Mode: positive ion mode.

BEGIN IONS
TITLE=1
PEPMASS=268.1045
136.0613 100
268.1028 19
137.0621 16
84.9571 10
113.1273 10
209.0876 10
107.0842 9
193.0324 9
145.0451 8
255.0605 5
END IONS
Tentatively Adenosine, Nc1ncnc2c1ncn2C1OC(CO)C(O)C1O or a related isomer (C10H13N5O4, [M+H]+). Likely class: Purine nucleosides. Elutes at 0.5 min.
Annotated peaks: 136.0613 C5H6N5+ | 268.1028 C10H14N5O4+ (precursor)
Possible structures for C10H13N5O4 [M+H]+ (probability): Adenosine, Nc1ncnc2c1ncn2C1OC(CO)C(O)C1O: 38% | 2-(6-aminopurin-9-yl)-5-methoxyoxolane-3,4-diol, COC1OC(n2cnc3c(N)ncnc32)C(O)C1O: 5% | not listed: 57%

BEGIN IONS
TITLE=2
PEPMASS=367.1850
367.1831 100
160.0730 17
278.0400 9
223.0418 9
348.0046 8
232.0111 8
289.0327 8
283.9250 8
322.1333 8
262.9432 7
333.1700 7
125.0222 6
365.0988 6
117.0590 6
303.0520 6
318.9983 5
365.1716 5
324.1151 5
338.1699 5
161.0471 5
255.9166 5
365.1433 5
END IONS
The ion is C18H27N2O6+. A better scan would help confirm this. Elutes at 0.7 min.

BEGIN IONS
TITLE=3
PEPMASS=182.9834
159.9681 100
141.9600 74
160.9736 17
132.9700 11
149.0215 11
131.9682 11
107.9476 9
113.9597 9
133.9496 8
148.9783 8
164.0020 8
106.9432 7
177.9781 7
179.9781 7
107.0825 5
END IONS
Likely inorganic or metal-containing ion. Elutes at 1.0 min.

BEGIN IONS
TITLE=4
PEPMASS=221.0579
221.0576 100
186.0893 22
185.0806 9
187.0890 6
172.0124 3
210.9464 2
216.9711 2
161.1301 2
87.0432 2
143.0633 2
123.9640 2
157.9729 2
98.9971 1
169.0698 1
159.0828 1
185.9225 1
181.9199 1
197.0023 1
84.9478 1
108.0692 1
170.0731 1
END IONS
C10H10ClN4+; most likely C10H9ClN4 as [M+H]+. No structure assigned. A better scan would help confirm this. Elutes at 1.3 min.
Annotated peaks: 185.0806 C10H9N4+ loss of HCl | 221.0576 C10H10ClN4+ (precursor)
Possible structures for C10H9ClN4 [M+H]+ (probability): 4-N-(6-chloropyridazin-3-yl)benzene-1,4-diamine, Nc1ccc(Nc2ccc(Cl)nn2)cc1: 26% | 4-N-(5-chloropyrimidin-2-yl)benzene-1,4-diamine, Nc1ccc(Nc2ncc(Cl)cn2)cc1: 4% | Nc1ccc(Nc2nccc(Cl)n2)cc1 (in silico): 3% | not listed: 67%

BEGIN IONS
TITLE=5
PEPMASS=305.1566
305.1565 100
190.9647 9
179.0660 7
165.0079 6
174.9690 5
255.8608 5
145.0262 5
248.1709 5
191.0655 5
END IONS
Best ion formula, uncertain: C12H26NaO7+. Another ion of the same compound would help confirm this. Elutes at 1.5 min.

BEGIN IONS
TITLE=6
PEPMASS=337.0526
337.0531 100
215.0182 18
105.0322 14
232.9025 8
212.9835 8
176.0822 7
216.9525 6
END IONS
Tentatively 2-benzoyloxy-3,4,5-trihydroxyhexanedioic acid, O=C(OC(C(=O)O)C(O)C(O)C(O)C(=O)O)c1ccccc1 (C13H14O9, [M+Na]+). Another ion of the same compound would help confirm this. Elutes at 1.6 min.
Annotated peaks: 105.0322 C7H5O+ | 215.0182 C8H7O7+ | 337.0531 C13H14NaO9+ (precursor)

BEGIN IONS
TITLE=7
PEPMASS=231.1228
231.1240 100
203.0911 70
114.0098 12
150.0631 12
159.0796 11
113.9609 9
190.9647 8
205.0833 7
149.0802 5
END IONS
C12H15N4O+; most likely C12H14N4O as [M+H]+. No structure assigned. A better scan would help confirm this. Elutes at 1.7 min.
Annotated peaks: 203.0911 C10H11N4O+ loss of C2H4 | 231.1240 C12H15N4O+ (precursor)

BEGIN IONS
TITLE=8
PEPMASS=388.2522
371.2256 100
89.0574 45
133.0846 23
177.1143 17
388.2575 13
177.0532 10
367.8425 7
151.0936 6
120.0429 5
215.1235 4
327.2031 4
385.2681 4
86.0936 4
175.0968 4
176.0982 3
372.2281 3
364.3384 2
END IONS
[M+NH4]+ of C16H34O9, probably Octaethylene glycol, OCCOCCOCCOCCOCCOCCOCCOCCO. Likely class: Organooxygen compounds. Elutes at 1.8 min.
Annotated peaks: 133.0846 C6H13O3+ | 177.0532 C10H9O3+ | 327.2031 C14H31O8+ loss of C2H7NO | 371.2256 C16H35O9+ loss of NH3 | 388.2575 C16H38NO9+ (precursor)
Possible structures for C16H34O9 [M+NH4]+ (probability): Octaethylene glycol, OCCOCCOCCOCCOCCOCCOCCOCCO: 89% | not listed: 11%

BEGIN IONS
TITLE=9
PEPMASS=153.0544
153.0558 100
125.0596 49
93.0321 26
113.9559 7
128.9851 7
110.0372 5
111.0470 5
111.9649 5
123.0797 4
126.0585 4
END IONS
Losses from the precursor: CO to 125.0596, C2H4O2 to 93.0321. Ranked ion formulas (unconfirmed): C8H9O3+, score 0.91. The first would be C8H8O3 as [M+H]+. Under C8H9O3+: fragment formulas: 125.0596 C7H9O2+, 93.0321 C6H5O+. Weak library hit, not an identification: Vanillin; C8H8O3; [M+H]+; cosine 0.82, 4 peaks. Elutes at 1.9 min.

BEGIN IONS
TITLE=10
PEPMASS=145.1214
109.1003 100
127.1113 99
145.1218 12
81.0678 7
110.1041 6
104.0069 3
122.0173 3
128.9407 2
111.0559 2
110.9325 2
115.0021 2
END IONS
C8H17O2+; most likely C8H16O2 as [M+H]+. No structure assigned. Elutes at 2.0 min.
Annotated peaks: 109.1003 C8H13+ loss of 2 H2O | 127.1113 C8H15O+ loss of H2O | 145.1218 C8H17O2+ (precursor)
Possible structures for C8H16O2 [M+H]+ (probability): Tetrahydro-2,5-dimethyl-2H-pyranmethanol, CC1CCC(C)(CO)OC1: 13% | not listed: 87%

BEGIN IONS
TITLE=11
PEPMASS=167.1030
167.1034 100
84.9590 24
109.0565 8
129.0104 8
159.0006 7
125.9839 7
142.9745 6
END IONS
Best ion formula, uncertain: C8H16NaO2+. A better scan would help confirm this. Elutes at 2.0 min.

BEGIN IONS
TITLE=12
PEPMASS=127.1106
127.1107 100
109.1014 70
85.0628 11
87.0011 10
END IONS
Best ion formula, uncertain: C8H15O+. Elutes at 2.0 min.
Annotated peaks: 109.1014 C8H13+ loss of H2O | 127.1107 C8H15O+ (precursor)

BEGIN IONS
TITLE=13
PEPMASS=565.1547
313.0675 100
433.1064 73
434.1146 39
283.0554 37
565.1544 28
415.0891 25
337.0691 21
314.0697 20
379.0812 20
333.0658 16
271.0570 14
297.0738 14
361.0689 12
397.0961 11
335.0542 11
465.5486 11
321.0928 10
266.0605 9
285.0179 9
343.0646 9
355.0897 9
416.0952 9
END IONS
C26H29O14+; most likely C26H28O14 as [M+H]+. No structure assigned. Likely class: Flavonoids. Elutes at 2.3 min.
Annotated peaks: 271.0570 C15H11O5+ | 297.0738 C17H13O5+ | 313.0675 C17H13O6+ | 321.0928 C23H13O2+ | 333.0658 C9H17O13+ | 337.0691 C19H13O6+ | 343.0646 C14H15O10+ | 397.0961 C14H21O13+ | 415.0891 C17H19O12+ | 565.1544 C26H29O14+ (precursor)

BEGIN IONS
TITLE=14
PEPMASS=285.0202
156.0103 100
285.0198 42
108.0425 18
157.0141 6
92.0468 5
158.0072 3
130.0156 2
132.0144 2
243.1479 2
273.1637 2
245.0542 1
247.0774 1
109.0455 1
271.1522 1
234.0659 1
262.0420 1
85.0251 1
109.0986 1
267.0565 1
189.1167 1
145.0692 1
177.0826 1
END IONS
Tentatively Sulfaclozine, Nc1ccc(S(=O)(=O)Nc2cncc(Cl)n2)cc1 (C10H9ClN4O2S, [M+H]+). Likely class: Benzene and substituted derivatives. A better scan would help confirm this. Elutes at 2.3 min.
Annotated peaks: 156.0103 C6H6NO2S+ | 285.0198 C10H10ClN4O2S+ (precursor)
Possible structures for C10H9ClN4O2S [M+H]+ (probability): Sulfaclozine, Nc1ccc(S(=O)(=O)Nc2cncc(Cl)n2)cc1: 52% | Sulfachloropyridazine, Nc1ccc(S(=O)(=O)Nc2ccc(Cl)nn2)cc1: 33% | not listed: 15%

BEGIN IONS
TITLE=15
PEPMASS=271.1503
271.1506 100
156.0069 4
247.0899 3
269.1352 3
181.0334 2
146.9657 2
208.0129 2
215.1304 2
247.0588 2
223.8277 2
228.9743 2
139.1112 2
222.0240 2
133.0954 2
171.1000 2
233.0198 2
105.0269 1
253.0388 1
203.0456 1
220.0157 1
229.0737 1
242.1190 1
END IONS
Best ion formula, uncertain: C12H24NaO5+. Another ion of the same compound would help confirm this. Elutes at 2.3 min.

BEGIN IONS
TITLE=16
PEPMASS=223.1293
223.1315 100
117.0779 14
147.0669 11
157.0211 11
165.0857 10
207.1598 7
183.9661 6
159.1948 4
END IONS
Best ion formula, uncertain: C11H20NaO3+. Another ion of the same compound would help confirm this. Elutes at 2.4 min.

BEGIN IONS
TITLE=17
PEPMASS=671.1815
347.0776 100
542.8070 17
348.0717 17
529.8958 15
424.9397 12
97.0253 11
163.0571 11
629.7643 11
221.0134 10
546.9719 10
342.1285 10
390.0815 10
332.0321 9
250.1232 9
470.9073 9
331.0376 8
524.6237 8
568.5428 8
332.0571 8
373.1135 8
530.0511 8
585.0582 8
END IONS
C29H35O18+; most likely C29H34O18 as [M+H]+. No structure assigned. Likely class: Flavonoids. Elutes at 2.4 min.
Annotated peaks: 221.0134 C3H9O11+ | 347.0776 C17H15O8+ | 373.1135 C16H21O10+

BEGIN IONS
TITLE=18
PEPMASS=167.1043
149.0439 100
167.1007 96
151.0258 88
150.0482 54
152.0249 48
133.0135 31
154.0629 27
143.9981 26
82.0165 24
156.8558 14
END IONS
Best ion formula, uncertain: C6H11N6+. A better scan would help confirm this. Elutes at 2.4 min.

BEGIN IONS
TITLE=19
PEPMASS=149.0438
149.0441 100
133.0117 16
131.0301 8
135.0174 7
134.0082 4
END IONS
Tentatively N-(1H-1,2,4-triazol-5-yl)acetamide, CC(=O)Nc1ncn[nH]1 (C4H6N4O, [M+Na]+). Elutes at 2.4 min.

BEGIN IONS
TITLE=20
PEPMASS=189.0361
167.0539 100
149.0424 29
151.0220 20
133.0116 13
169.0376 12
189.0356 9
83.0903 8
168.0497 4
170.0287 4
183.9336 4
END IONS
Likely siloxane background ion. Elutes at 2.4 min.

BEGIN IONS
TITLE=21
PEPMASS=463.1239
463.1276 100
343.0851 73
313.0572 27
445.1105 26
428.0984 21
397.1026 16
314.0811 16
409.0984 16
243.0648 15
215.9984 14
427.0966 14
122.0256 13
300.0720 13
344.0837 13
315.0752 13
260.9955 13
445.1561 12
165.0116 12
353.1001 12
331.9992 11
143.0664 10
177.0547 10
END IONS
Losses from the precursor: H2O to 445.1105. Ranked ion formulas (unconfirmed): C24H17F2N4O4+, score 0.12. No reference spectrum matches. Elutes at 2.5 min.

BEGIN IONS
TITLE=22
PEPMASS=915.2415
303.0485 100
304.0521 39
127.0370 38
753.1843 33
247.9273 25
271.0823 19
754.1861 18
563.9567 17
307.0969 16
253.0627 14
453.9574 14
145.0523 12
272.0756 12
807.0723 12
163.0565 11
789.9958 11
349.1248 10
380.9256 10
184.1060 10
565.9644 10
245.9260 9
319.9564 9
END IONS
Best ion formula, uncertain: C39H47O25+. Likely class: Flavonoids. Elutes at 2.6 min.
Annotated peaks: 271.0823 C12H15O7+ | 303.0485 C15H11O7+ | 307.0969 C19H15O4+ | 349.1248 C18H21O7+ | 380.9256 C2H5O22+ | 753.1843 C33H37O20+

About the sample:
Source: Citrus sinensis
Acquired on: maXis 4G
Material: leaf
Strain: Valencia orange
Extract: ethanol
Study: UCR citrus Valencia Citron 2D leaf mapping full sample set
